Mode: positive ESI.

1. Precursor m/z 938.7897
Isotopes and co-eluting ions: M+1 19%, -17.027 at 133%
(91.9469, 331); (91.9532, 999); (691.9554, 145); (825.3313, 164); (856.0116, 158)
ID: Best ion formula, uncertain: C60H106NO6+. The selected precursor is its M+2 isotope peak. Eluted at 1215 s. Collision energy 27.5.

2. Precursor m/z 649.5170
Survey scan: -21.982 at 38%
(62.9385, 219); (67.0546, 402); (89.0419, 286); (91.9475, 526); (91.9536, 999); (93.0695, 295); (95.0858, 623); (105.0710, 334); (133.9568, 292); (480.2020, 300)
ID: Best ion formula, uncertain: C43H69O4+. Some main peaks are unassigned, so the spectrum may be mixed. Eluted at 1216 s. Collision energy 27.5.

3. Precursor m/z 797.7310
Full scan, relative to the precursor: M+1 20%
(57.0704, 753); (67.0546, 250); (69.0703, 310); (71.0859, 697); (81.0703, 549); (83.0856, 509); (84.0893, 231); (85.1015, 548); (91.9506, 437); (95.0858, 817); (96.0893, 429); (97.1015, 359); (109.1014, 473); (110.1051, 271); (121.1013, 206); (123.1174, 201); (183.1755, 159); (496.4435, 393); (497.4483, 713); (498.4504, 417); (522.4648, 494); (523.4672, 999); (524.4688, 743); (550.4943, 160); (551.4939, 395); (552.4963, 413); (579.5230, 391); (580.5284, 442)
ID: Fragments with one fitting formula: 95.0858 C7H11+, 71.0859 C5H11+, 57.0704 C4H9+. Eluted at 1218 s. Collision energy 27.5.

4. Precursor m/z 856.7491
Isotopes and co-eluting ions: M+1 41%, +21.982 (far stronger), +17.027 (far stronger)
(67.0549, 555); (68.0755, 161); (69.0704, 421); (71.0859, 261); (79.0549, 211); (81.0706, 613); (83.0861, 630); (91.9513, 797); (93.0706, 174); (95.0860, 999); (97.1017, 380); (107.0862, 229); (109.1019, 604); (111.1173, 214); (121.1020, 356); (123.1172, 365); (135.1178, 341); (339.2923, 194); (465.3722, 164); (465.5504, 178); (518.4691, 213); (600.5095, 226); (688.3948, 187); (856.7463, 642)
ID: Best ion formula, uncertain: C55H99O6+. Eluted at 1219 s. Collision energy 27.5.

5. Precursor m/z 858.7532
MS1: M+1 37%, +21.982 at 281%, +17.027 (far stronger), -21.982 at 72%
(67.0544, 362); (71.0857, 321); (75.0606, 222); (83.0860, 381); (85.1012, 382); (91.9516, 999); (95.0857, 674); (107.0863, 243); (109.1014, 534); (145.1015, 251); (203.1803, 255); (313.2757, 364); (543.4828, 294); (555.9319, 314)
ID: The ion is C54H100NO6+. Likely class: Glycerolipids. A better scan would help confirm this. Estimated probability 0.92. Eluted at 1227 s. Collision energy 27.5.

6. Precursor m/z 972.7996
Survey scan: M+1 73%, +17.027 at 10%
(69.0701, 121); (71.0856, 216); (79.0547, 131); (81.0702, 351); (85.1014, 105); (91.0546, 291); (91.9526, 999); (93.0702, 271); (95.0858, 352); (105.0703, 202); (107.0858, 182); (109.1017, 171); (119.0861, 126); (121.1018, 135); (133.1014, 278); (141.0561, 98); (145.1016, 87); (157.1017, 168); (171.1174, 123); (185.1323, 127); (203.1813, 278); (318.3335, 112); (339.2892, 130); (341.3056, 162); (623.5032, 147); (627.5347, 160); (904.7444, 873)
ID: Losses from the precursor: C5H8 to 904.7444. Peaks explained: 904.7444 C58H98NO6+, 95.0858 C7H11+, 81.0702 C6H9+. The ion is C63H106NO6+. Likely class: Glycerolipids. Estimated probability 0.98. Eluted at 1229 s. Collision energy 27.5.

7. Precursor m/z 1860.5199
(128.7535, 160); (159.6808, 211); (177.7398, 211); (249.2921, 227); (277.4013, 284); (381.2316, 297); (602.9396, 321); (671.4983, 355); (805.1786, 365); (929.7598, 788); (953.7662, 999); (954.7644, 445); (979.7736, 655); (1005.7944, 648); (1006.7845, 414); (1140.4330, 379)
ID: The ion is C120H204NaO12+. This ion alone may not settle the call. Some main peaks are unassigned, so the spectrum may be mixed. Eluted at 1229 s. Collision energy 27.5.

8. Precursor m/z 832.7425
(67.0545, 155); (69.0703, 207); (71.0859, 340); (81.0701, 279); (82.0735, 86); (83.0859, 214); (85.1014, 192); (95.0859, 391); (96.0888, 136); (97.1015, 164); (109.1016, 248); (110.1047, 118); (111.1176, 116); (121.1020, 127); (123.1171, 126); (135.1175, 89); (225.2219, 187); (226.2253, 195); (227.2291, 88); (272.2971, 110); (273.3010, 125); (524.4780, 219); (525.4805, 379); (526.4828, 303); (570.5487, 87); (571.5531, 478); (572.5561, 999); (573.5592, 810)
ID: Fragments with one fitting formula: 95.0859 C7H11+, 81.0701 C6H9+, 71.0859 C5H11+. The spectrum may be mixed. Eluted at 1240 s. Collision energy 27.5.

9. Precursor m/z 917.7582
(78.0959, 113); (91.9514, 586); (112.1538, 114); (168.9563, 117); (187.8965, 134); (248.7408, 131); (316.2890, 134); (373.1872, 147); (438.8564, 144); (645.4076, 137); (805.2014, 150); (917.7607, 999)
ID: The ion is C58H102NaO6+. This ion alone may not settle the call. Some main peaks are unassigned, so the spectrum may be mixed. The spectrum may be mixed. Eluted at 1240 s. Collision energy 27.5.

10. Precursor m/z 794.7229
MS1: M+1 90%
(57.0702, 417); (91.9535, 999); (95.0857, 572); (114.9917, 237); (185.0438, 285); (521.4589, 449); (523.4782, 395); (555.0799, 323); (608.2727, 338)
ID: Best ion formula, uncertain: C49H96NO6+. Eluted at 1240 s. Collision energy 27.5.

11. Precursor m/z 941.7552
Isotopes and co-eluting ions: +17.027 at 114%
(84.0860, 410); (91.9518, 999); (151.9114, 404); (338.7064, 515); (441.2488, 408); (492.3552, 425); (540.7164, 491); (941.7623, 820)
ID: The ion is C60H102NaO6+. This ion alone may not settle the call. Some main peaks are unassigned, so the spectrum may be mixed. Eluted at 1241 s. Collision energy 27.5.

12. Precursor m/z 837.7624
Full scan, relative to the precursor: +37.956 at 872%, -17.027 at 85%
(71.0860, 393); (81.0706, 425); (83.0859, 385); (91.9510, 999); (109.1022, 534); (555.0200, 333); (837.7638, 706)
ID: Best ion formula, uncertain: C51H101N2O6+. This ion alone may not settle the call. Estimated probability 0.85. Eluted at 1246 s. Collision energy 27.5.

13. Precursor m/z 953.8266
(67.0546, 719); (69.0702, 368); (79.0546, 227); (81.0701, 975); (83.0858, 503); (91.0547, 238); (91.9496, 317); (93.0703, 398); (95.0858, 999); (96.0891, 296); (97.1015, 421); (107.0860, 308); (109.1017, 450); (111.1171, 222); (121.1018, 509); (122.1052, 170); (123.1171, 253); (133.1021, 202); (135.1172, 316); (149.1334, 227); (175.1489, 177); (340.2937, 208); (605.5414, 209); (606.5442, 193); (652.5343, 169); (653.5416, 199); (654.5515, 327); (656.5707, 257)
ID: Best ion formula, uncertain: C60H109N2O6+. This ion alone may not settle the call. Estimated probability 0.84. Eluted at 1249 s. Collision energy 27.5.

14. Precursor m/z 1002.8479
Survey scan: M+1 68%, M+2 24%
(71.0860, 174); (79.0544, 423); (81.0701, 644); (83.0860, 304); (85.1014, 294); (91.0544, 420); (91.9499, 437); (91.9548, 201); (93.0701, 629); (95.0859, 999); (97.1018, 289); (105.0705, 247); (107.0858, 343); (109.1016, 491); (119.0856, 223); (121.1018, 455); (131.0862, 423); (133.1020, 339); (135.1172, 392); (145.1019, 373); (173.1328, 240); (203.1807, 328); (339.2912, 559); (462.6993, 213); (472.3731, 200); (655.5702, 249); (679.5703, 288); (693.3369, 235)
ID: Best ion formula, uncertain: C65H112NO6+. Eluted at 1254 s. Collision energy 27.5.

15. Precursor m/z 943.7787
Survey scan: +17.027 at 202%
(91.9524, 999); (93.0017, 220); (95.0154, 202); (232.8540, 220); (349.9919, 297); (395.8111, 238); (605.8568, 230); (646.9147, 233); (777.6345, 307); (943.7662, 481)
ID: The ion is C60H104NaO6+. This ion alone may not settle the call. Some main peaks are unassigned, so the spectrum may be mixed. Eluted at 1260 s. Collision energy 27.5.

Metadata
Mass spectrometer: Thermo Q Exactive Orbitrap
Run type: pooled QC
This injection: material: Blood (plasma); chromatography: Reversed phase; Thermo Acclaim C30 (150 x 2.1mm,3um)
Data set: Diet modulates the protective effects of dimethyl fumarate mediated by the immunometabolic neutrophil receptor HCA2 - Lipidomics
